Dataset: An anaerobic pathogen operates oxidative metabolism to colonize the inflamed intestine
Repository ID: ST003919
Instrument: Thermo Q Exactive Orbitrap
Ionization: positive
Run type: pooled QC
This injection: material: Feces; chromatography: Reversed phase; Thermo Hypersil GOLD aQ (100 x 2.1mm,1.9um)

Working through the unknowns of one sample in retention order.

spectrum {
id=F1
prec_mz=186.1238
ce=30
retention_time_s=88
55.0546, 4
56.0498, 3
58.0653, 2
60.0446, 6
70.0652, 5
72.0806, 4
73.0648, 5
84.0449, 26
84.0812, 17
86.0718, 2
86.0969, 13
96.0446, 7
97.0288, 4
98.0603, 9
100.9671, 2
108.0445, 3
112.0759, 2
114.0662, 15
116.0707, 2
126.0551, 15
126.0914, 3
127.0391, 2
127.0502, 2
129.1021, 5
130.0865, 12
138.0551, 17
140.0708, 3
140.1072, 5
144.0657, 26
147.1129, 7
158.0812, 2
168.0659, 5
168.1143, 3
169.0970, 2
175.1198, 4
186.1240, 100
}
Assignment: Ion formula probably C8H16N3O2+.
Peak assignments: 186.1240 precursor | 169.0970 C8H13N2O2+ (NH3 lost) | 147.1129 C6H15N2O2+ (C2HN lost) | 140.0708 C7H10NO2+ (CH6N2 lost) | 130.0865 C6H12NO2+ (C2H4N2 lost) | 129.1021 C6H13N2O+ (C2H3NO lost) | 127.0502 C5H7N2O2+ (C3H9N lost) | 126.0914 C7H12NO+ (CH4N2O lost) | 126.0551 C6H8NO2+ (C2H8N2 lost) | 114.0662 C4H8N3O+ (C4H8O lost) | 112.0759 C6H10NO+ (C2H6N2O lost) | 108.0445 C6H6NO+ (C2H10N2O lost) | 98.0603 C5H8NO+ (C3H8N2O lost) | 97.0288 C5H5O2+ (C3H11N3 lost) | 96.0446 C5H6NO+ (C3H10N2O lost) | 86.0969 C5H12N+ (C3H4N2O2 lost) | 86.0718 C3H8N3+ (C5H8O2 lost) | 84.0812 C5H10N+ (C3H6N2O2 lost) | 84.0449 C4H6NO+ (C4H10N2O lost) | 73.0648 C4H9O+ (C4H7N3O lost) | 72.0806 C4H10N+ (C4H6N2O2 lost) | 70.0652 C4H8N+ (C4H8N2O2 lost) | 60.0446 C2H6NO+ (C6H10N2O lost) | 58.0653 C3H8N+ (C5H8N2O2 lost) | 56.0498 C3H6N+ (C5H10N2O2 lost) | 55.0546 C4H7+ (C4H9N3O2 lost)

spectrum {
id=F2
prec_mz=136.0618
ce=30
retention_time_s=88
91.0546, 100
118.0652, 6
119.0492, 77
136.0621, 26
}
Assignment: The ion is C5H6N5+. Much of the strong signal is not assigned to this ion. The spectrum may be mixed.

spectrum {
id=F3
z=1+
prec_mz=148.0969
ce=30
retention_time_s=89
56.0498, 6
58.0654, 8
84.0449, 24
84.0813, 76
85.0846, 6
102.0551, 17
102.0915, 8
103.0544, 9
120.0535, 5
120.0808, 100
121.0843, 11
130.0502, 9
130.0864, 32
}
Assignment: The ion is C6H14NO3+. Likely class: Carboxylic acids and derivatives. The spectrum may be mixed.
Peak assignments: 130.0864 C6H12NO2+ (H2O lost) | 102.0915 C5H12NO+ (CH2O2 lost) | 102.0551 C4H8NO2+ (C2H6O lost) | 84.0813 C5H10N+ (CH2O2 + H2O lost) | 84.0449 C4H6NO+ (C2H8O2 lost) | 58.0654 C3H8N+ (C3H6O3 lost) | 56.0498 C3H6N+ (C3H8O3 lost)
